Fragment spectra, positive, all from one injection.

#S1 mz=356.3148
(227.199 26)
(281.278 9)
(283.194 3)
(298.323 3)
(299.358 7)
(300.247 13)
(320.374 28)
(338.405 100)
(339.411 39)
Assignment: Tentative composition C21H42NO3+. Some main peaks are unassigned, so the spectrum may be mixed. RT 16.5 min.

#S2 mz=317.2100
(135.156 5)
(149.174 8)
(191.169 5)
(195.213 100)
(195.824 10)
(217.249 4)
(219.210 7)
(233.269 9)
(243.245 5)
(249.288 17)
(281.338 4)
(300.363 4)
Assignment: Tentative composition C20H29O3+. RT 17.3 min.

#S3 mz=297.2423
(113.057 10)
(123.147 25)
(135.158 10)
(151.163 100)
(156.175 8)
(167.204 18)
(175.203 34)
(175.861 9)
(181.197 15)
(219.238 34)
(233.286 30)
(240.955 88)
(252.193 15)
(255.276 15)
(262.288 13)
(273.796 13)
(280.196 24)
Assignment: The ion is C18H33O3+. A better scan would help confirm this. Some main peaks are unassigned, so the spectrum may be mixed. RT 18.3 min.

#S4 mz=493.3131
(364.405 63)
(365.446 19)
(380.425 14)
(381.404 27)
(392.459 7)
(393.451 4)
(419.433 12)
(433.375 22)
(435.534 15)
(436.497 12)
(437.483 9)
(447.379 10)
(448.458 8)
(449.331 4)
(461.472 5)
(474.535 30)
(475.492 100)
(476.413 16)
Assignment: The ion is C26H46NaO7+. This ion alone may not settle the call. RT 15.0 min.

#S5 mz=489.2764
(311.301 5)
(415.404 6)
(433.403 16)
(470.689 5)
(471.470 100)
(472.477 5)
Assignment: Tentative composition C27H41N2O4S+. Some main peaks are unassigned, so the spectrum may be mixed. RT 16.6 min.

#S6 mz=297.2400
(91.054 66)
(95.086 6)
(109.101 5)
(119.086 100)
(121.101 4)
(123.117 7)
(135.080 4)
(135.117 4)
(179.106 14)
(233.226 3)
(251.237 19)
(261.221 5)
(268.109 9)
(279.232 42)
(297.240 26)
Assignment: Mass differences fit H2O to 279.232, CH2O2 to 251.237. Formula candidates: C18H33O3+ (score 0.89, explains 86%). Under C18H33O3+: fragment formulas: 279.232 C18H31O2+, 261.221 C18H29O+, 251.237 C17H31O+, 123.117 C9H15+, 119.086 C9H11+, 109.101 C8H13+, 95.086 C7H11+, 91.054 C7H7+. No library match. RT 16.2 min.

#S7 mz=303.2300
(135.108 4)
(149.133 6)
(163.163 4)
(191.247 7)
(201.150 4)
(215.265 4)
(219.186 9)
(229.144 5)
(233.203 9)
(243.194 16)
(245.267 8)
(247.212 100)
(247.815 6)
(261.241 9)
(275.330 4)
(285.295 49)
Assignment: Tentative composition C20H31O2+. A better scan would help confirm this. Some main peaks are unassigned, so the spectrum may be mixed. RT 15.6 min.

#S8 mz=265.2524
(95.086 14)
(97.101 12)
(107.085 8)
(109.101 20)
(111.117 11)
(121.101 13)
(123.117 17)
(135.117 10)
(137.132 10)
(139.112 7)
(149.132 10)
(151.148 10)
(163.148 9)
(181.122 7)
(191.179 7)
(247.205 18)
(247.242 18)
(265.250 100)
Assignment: Mass differences fit H2O to 247.242. Fragments with one fitting formula: 163.148 C12H19+, 151.148 C11H19+, 149.132 C11H17+, 137.132 C10H17+, 135.117 C10H15+, 123.117 C9H15+, 121.101 C9H13+, 111.117 C8H15+, 109.101 C8H13+, 107.085 C8H11+, 97.101 C7H13+, 95.086 C7H11+. No formula scored well. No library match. RT 17.4 min.

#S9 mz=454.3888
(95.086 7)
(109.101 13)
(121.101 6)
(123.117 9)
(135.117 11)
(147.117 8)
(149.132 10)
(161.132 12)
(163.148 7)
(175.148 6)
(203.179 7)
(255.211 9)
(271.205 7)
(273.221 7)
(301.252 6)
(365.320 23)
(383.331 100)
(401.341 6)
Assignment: Fragments with one fitting formula: 163.148 C12H19+, 161.132 C12H17+, 149.132 C11H17+, 147.117 C11H15+, 135.117 C10H15+, 123.117 C9H15+, 121.101 C9H13+, 109.101 C8H13+, 95.086 C7H11+. Formula candidates: C27H52NO4+ (score 0.39, explains 80%). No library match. RT 15.0 min.

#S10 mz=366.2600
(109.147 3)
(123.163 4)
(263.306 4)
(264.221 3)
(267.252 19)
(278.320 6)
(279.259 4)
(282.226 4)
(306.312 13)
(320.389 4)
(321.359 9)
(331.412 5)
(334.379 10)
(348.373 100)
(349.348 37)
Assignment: Tentative composition C21H36NO4+. A better scan would help confirm this. Some main peaks are unassigned, so the spectrum may be mixed. RT 14.7 min.

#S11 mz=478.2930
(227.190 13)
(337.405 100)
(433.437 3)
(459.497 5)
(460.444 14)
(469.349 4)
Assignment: Tentative composition C23H45NO7P+. A better scan would help confirm this. Some main peaks are unassigned, so the spectrum may be mixed. RT 17.5 min.

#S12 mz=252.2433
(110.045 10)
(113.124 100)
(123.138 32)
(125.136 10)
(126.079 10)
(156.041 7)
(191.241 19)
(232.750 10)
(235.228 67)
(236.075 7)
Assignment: The ion is C15H30N3+. A better scan would help confirm this. Some main peaks are unassigned, so the spectrum may be mixed. RT 15.3 min.

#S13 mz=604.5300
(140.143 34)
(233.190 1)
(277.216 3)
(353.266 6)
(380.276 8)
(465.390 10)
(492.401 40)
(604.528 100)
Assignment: Formula candidates: C38H70NO4+ (score 0.70, explains 71%). Under C38H70NO4+: peaks explained: 492.401 C30H54NO4+, 465.390 C29H53O4+, 277.216 C18H29O2+. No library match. RT 17.0 min.

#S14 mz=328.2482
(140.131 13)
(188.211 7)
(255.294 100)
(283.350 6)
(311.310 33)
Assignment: Tentative composition C18H34NO4+. A better scan would help confirm this. Some main peaks are unassigned, so the spectrum may be mixed. RT 15.0 min.

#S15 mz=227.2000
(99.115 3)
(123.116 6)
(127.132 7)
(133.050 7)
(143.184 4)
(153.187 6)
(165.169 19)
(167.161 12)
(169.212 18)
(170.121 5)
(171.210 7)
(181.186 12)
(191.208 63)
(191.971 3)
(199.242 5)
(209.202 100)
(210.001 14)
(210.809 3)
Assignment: Tentative composition C14H27O2+. Some main peaks are unassigned, so the spectrum may be mixed. RT 18.2 min.

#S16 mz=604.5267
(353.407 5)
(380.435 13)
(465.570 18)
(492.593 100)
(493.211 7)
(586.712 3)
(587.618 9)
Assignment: Reads as inorganic or metal-containing ion. A better scan would help confirm this. Confidence 0.78. RT 18.1 min.

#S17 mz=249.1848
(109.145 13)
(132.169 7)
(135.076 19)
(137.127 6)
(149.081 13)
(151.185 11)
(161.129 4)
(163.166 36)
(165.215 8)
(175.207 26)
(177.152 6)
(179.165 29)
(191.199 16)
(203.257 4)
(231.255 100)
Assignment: The ion is C16H25O2+. A better scan would help confirm this. Some main peaks are unassigned, so the spectrum may be mixed. RT 15.7 min.

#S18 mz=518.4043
(363.349 100)
(364.364 48)
(365.249 3)
(389.369 22)
(390.452 43)
(444.521 10)
(445.512 4)
(446.478 8)
(455.328 3)
(462.438 7)
(473.515 6)
(500.395 14) C28H54NO6+
(501.561 7)
(503.500 6)
Assignment: Tentative composition C28H56NO7+. Confidence 0.57. RT 15.5 min.

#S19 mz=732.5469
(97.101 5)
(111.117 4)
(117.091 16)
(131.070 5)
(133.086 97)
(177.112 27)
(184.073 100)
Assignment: Formula candidates: C40H79NO8P+ (score 0.22, explains 100%). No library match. RT 17.9 min.

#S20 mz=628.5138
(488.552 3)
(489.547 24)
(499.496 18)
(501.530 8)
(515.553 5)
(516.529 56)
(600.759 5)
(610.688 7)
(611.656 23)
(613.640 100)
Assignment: Reads as inorganic or metal-containing ion. A better scan would help confirm this. Confidence 0.78. RT 17.2 min.

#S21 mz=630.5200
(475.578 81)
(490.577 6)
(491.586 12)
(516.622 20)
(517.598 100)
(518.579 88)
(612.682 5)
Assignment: Reads as inorganic or metal-containing ion. Confidence 0.80. RT 14.9 min.

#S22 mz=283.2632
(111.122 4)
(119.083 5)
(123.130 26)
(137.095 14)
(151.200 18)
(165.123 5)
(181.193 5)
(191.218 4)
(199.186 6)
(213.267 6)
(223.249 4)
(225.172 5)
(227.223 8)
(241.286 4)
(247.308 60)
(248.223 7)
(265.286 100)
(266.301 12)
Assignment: The ion is C18H35O2+. A better scan would help confirm this. Some main peaks are unassigned, so the spectrum may be mixed. RT 15.7 min.

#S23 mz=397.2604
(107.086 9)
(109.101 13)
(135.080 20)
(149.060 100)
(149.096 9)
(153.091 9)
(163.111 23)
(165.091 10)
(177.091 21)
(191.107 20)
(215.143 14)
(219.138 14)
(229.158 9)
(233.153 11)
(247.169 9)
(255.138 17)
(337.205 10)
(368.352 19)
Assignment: Fragments with one fitting formula: 109.101 C8H13+, 107.086 C8H11+. No formula scored well. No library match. RT 17.0 min.

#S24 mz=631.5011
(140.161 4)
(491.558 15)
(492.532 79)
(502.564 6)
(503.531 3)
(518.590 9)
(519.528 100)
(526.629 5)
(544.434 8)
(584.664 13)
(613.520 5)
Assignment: Tentative composition C36H68N2NaO5+. A better scan would help confirm this. RT 14.4 min.

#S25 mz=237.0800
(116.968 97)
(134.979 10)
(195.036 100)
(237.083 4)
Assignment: Probably not a sample metabolite as such: calcium adduct ion, CaC8H21O3S+. Confidence 0.93. RT 17.4 min.

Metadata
Species: Homo sapiens
Mass spectrometer: LTQ Orbitrap Velos
Sample metadata: time: 12 h; material: primary human airway epithelial cells; method: lipidomics LC-MS/MS positive mode, HSS T3 column, LTQ Orbitrap Velos; treatment: mock infection
Data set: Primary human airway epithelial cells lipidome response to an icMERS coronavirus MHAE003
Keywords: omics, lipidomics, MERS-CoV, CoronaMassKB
